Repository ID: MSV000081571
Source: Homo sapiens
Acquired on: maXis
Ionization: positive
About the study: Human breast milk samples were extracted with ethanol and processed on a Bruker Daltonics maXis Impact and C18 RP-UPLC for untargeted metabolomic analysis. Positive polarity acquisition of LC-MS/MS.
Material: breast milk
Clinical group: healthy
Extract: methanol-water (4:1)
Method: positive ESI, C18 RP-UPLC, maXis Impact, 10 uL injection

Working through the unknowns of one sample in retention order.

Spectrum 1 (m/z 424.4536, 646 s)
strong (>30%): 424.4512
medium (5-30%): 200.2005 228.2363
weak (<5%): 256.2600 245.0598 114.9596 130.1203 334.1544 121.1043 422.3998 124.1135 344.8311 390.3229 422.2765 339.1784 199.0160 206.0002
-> Ion formula C28H58NO+; adduct and structure open. This scan alone may not settle the call.

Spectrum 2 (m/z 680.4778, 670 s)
strong (>30%): 551.3297 [C34H48O4P+] 607.3889 [C38H56O4P+] 495.2621 608.3969 [C38H57O4P+•] 663.4493
medium (5-30%): 552.3344 496.2672 439.1964 664.4541 440.2068 553.3243 663.4996 609.4014 496.2328
weak (<5%): 214.1539 115.9633 383.1328 557.1570 499.7415 438.9923 497.2639 496.0217 371.9746 665.4659 410.8029 551.2754
-> Likely Tris(2,4-di-tert-butylphenyl)phosphate, CC(C)(C)c1ccc(OP(=O)(Oc2ccc(C(C)(C)C)cc2C(C)(C)C)Oc2ccc(C(C)(C)C)cc2C(C)(C)C)c(C(C)(C)C)c1 (C42H63O4P, [M+NH4]+).
Possible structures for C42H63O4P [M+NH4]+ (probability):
Tris(2,4-di-tert-butylphenyl)phosphate, CC(C)(C)c1ccc(OP(=O)(Oc2ccc(C(C)(C)C)cc2C(C)(C)C)Oc2ccc(C(C)(C)C)cc2C(C)(C)C)c(C(C)(C)C)c1, p=79%
none of these, p=21%

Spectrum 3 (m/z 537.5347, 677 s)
strong (>30%): 282.2793 [C18H36NO+]
medium (5-30%): 283.2819 299.3050 [C18H39N2O+] 281.2956 [C18H37N2+]
-> Tentatively N-[2-(hexadecanoylamino)ethyl]hexadecanamide, CCCCCCCCCCCCCCCC(=O)NCCNC(=O)CCCCCCCCCCCCCCC or a related isomer (C34H68N2O2, [M+H]+).
Possible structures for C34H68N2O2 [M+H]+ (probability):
N-[2-(hexadecanoylamino)ethyl]hexadecanamide, CCCCCCCCCCCCCCCC(=O)NCCNC(=O)CCCCCCCCCCCCCCC, p=68%
none of these, p=32%

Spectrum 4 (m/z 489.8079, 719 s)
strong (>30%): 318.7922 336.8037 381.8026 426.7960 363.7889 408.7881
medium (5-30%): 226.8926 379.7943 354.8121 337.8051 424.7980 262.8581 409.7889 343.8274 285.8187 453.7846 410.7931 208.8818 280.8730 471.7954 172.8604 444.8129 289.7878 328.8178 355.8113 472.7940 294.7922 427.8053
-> Reads as inorganic or metal-containing ion.

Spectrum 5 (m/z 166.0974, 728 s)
strong (>30%): 124.0864 [C6H10N3+]
medium (5-30%): 123.0912 [C7H11N2+] 125.0922 121.0762 [C7H9N2+] 138.1040 108.0789 111.0920 [C6H11N2+] 107.0701 77.0388 [C6H5+]
weak (<5%): 135.0952 164.0909 106.0645 [C7H8N+] 117.0671 132.0652 125.1121 151.9471 136.0855 131.0595 97.0735 148.0859
-> Ion C8H12N3O+, likely [M+H]+ of C8H11N3O; structure open.
Possible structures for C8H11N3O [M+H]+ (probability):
CC(=O)Nc1nc(N)ccc1C (in silico), p=6%
CC(=O)Nc1ccc(C)c(N)n1 (in silico), p=4%
CC(=O)Nc1cc(C)cc(N)n1 (in silico), p=4%
none of these, p=86%

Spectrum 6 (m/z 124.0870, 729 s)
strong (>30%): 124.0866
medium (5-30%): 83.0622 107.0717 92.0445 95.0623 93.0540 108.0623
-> Ion formula C6H10N3+; adduct and structure open.

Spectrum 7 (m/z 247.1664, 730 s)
strong (>30%): 124.0868 [C6H10N3+]
medium (5-30%): 148.0864 [C8H10N3+] 125.0905 165.1126
weak (<5%): 107.0607 [C6H7N2+] 149.0901
-> Ion formula C12H19N6+; adduct and structure open. This scan alone may not settle the call.

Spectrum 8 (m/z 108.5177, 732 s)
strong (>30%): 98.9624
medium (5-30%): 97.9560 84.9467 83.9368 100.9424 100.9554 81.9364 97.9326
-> Reads as inorganic or metal-containing ion.

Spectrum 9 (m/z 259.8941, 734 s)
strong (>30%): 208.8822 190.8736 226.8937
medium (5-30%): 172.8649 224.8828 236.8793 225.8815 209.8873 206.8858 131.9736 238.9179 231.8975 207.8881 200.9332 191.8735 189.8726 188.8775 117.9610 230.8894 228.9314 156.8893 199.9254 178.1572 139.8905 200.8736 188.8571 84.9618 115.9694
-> Reads as inorganic or metal-containing ion.

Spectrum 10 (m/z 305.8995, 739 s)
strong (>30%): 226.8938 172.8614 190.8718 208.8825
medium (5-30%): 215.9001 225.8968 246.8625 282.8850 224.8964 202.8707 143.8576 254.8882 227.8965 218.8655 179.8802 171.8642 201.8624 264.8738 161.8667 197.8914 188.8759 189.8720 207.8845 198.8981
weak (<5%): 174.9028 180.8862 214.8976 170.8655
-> Reads as inorganic or metal-containing ion.

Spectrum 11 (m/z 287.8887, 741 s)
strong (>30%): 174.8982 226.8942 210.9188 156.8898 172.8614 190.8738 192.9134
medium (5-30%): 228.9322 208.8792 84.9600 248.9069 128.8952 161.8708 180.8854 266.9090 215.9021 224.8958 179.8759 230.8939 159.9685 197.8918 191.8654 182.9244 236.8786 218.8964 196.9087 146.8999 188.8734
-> Reads as inorganic or metal-containing ion. This scan alone may not settle the call.

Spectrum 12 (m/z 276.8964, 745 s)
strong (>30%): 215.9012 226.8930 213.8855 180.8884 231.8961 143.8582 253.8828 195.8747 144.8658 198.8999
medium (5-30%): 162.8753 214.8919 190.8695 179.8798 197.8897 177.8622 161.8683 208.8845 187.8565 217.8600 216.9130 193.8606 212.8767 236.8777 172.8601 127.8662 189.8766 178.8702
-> Reads as inorganic or metal-containing ion.

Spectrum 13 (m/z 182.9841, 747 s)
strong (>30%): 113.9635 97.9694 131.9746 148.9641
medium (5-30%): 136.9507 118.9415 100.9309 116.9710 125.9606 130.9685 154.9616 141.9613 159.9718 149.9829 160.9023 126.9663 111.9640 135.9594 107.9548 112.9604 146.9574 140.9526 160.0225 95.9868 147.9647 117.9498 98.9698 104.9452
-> Reads as inorganic or metal-containing ion.
